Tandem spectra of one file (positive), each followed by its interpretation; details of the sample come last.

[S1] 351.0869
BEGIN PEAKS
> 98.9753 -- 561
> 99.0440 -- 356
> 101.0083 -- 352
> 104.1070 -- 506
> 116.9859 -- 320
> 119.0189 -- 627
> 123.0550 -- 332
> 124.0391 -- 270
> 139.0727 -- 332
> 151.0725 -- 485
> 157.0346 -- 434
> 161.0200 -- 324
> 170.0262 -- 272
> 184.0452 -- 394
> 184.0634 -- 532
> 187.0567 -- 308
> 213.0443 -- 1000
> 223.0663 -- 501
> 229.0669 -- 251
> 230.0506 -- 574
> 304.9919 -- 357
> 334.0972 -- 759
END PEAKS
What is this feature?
Fragments with one fitting formula: 104.1070 C5H14NO+. Possible markers: 104.1070 (choline). Formula: undetermined. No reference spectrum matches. Eluted at 0.3 min.

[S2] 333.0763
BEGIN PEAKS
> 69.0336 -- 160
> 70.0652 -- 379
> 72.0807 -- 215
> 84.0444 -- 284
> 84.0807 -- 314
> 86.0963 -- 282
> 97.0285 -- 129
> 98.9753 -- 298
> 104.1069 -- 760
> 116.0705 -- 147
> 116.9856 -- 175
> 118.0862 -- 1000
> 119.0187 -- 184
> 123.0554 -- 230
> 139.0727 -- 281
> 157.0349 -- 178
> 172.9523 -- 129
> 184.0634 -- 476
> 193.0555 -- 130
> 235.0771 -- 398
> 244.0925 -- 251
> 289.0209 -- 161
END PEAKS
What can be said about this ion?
Fragments with one fitting formula: 118.0862 C5H12NO2+, 116.0705 C5H10NO2+, 104.1069 C5H14NO+, 97.0285 C5H5O2+, 86.0963 C5H12N+, 84.0807 C5H10N+, 84.0444 C4H6NO+, 72.0807 C4H10N+, 70.0652 C4H8N+, 69.0336 C4H5O+. Possible markers: 104.1069 (choline), 86.0963 (leucine or isoleucine immonium), 84.0807 (lysine or pipecolate immonium). Formula: undetermined. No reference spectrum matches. Eluted at 0.3 min.

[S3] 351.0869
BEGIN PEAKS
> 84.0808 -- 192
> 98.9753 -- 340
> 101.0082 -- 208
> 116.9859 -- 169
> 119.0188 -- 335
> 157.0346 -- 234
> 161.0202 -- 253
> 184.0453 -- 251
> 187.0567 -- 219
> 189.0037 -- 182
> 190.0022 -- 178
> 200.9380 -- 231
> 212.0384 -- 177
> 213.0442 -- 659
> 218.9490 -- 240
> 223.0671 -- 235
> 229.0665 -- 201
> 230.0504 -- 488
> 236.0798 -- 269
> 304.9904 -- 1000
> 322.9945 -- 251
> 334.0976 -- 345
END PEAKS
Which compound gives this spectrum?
Fragments with one fitting formula: 84.0808 C5H10N+. Possible markers: 84.0808 (lysine or pipecolate immonium). Formula: undetermined. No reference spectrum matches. Eluted at 0.2 min.

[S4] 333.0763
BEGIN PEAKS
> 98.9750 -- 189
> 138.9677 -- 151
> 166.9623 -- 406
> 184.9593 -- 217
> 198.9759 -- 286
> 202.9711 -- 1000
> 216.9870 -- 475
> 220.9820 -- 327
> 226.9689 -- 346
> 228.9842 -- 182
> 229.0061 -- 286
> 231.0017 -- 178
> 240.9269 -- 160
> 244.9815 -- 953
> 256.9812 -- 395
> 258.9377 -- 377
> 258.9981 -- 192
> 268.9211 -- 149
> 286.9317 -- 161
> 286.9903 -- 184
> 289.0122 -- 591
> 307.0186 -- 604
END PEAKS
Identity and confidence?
Likely metal adduct ion. (p = 0.51). Eluted at 0.2 min.

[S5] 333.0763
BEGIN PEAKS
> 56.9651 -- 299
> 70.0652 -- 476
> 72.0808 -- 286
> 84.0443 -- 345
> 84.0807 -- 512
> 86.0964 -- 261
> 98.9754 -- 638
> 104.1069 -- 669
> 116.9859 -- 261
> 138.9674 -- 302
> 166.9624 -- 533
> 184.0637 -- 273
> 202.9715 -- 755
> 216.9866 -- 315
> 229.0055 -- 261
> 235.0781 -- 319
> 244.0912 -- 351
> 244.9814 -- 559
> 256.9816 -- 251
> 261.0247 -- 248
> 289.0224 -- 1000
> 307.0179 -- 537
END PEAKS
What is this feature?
Fragments with one fitting formula: 104.1069 C5H14NO+, 86.0964 C5H12N+, 84.0807 C5H10N+, 84.0443 C4H6NO+, 72.0808 C4H10N+, 70.0652 C4H8N+. Possible markers: 104.1069 (choline), 86.0964 (leucine or isoleucine immonium), 84.0807 (lysine or pipecolate immonium). Formula: undetermined. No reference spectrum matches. Eluted at 0.2 min.

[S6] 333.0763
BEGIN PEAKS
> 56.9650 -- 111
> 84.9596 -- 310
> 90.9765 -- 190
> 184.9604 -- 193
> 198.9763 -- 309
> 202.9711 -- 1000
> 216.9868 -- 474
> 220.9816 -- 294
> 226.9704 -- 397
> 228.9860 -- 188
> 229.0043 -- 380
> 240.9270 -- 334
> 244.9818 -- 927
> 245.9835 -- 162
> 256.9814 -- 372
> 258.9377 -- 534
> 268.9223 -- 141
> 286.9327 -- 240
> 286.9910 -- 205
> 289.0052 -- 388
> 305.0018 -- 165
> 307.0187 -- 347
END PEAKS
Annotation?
Likely metal adduct ion. (p = 0.51). Eluted at 0.2 min.

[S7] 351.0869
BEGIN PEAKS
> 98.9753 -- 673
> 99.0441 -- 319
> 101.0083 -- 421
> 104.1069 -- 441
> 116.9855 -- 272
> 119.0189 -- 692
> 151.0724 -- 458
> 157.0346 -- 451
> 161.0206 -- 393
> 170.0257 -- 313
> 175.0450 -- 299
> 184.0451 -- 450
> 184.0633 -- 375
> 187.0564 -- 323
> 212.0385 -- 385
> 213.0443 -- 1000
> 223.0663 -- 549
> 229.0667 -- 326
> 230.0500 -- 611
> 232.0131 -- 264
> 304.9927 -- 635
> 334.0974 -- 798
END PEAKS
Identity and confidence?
Fragments with one fitting formula: 104.1069 C5H14NO+, 99.0441 C5H7O2+. Possible markers: 104.1069 (choline). Formula: undetermined. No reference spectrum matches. Eluted at 0.2 min.

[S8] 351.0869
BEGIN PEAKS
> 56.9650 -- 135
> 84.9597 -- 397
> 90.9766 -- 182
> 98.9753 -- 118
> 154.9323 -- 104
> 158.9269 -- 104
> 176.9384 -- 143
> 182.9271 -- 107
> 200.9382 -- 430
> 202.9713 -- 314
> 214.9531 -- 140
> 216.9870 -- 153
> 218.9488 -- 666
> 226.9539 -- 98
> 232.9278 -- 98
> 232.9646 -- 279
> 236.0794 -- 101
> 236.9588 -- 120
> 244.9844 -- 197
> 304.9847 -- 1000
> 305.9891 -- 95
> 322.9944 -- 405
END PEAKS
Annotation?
Likely metal adduct ion. (p = 0.56). Eluted at 0.2 min.

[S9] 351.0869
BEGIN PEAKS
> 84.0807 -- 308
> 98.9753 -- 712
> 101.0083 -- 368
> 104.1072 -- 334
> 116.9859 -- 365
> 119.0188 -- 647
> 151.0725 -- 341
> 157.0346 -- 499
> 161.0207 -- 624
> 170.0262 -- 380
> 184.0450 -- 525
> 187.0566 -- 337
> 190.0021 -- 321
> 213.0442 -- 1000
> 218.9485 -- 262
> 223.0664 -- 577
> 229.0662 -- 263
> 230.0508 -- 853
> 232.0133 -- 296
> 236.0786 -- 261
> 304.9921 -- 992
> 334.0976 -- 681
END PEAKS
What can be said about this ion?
Fragments with one fitting formula: 104.1072 C5H14NO+, 84.0807 C5H10N+. Possible markers: 104.1072 (choline), 84.0807 (lysine or pipecolate immonium). Formula: undetermined. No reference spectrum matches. Eluted at 0.2 min.

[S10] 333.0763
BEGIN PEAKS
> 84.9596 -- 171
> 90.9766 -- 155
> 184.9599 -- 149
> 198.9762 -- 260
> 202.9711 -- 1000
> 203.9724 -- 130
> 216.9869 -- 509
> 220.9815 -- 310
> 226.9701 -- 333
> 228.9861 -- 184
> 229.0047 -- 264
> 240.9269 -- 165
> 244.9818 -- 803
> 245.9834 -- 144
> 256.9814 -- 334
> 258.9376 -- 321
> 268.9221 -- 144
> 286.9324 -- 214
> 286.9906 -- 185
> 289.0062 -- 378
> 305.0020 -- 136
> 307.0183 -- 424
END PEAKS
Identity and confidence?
Likely metal adduct ion. (p = 0.51). Eluted at 0.2 min.

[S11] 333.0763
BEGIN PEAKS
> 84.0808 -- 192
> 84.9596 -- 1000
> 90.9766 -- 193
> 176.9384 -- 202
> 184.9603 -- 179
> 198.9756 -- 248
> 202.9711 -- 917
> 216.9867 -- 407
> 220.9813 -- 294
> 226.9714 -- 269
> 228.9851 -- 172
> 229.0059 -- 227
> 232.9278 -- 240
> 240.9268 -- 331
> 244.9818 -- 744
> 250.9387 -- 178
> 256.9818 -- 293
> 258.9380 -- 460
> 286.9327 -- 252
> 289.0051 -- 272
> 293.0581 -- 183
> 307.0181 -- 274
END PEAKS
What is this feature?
Likely metal adduct ion. (p = 0.51). Eluted at 0.2 min.

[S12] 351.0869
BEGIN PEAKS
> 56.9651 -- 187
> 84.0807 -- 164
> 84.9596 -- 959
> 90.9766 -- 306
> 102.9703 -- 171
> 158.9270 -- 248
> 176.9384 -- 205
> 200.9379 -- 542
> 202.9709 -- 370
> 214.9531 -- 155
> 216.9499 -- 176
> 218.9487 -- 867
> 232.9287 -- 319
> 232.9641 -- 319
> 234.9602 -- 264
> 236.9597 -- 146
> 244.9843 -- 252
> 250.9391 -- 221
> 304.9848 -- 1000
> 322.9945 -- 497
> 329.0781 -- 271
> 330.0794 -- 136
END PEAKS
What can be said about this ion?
Likely metal adduct ion. (p = 0.56). Eluted at 0.2 min.

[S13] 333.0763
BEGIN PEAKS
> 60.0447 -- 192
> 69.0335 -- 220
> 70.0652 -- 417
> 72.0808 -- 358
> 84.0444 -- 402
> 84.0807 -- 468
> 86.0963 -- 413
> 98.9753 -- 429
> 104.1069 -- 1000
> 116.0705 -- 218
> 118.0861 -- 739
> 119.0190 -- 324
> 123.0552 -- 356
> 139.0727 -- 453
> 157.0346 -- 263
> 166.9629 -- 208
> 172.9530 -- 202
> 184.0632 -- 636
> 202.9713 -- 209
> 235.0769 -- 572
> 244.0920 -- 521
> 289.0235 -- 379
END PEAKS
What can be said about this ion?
Fragments with one fitting formula: 118.0861 C5H12NO2+, 116.0705 C5H10NO2+, 104.1069 C5H14NO+, 86.0963 C5H12N+, 84.0807 C5H10N+, 84.0444 C4H6NO+, 72.0808 C4H10N+, 70.0652 C4H8N+, 60.0447 C2H6NO+. Possible markers: 104.1069 (choline), 86.0963 (leucine or isoleucine immonium), 84.0807 (lysine or pipecolate immonium). Formula: undetermined. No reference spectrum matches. Eluted at 0.2 min.

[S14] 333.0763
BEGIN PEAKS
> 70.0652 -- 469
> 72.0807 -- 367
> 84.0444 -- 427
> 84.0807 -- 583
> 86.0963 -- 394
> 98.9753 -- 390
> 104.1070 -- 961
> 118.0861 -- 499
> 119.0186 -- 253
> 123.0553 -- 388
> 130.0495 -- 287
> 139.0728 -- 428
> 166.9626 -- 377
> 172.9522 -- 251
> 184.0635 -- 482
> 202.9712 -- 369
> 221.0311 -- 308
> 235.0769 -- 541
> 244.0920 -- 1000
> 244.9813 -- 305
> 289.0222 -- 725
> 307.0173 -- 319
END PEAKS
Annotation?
Fragments with one fitting formula: 130.0495 C5H8NO3+, 123.0553 C6H7N2O+, 118.0861 C5H12NO2+, 104.1070 C5H14NO+, 86.0963 C5H12N+, 84.0807 C5H10N+, 84.0444 C4H6NO+, 72.0807 C4H10N+, 70.0652 C4H8N+. Possible markers: 104.1070 (choline), 86.0963 (leucine or isoleucine immonium), 84.0807 (lysine or pipecolate immonium). Formula: undetermined. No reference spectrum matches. Eluted at 0.2 min.

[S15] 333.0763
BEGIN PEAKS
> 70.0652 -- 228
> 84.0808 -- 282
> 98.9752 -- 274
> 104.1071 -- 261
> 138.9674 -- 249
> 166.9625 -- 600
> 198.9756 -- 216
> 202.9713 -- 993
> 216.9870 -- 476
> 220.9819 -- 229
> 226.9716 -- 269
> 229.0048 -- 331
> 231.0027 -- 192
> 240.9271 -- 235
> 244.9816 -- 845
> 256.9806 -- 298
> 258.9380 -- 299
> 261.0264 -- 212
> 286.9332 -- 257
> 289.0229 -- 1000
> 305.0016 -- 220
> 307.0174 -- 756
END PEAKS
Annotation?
Fragments with one fitting formula: 104.1071 C5H14NO+, 84.0808 C5H10N+, 70.0652 C4H8N+. Possible markers: 104.1071 (choline), 84.0808 (lysine or pipecolate immonium), 70.0652 (proline immonium). Formula: undetermined. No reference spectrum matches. Eluted at 0.2 min.

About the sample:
MS platform: Q Exactive
Method: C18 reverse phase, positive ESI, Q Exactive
Run type: pooled QC
Study: Chemical and Genetic Fungal Diversity
Repository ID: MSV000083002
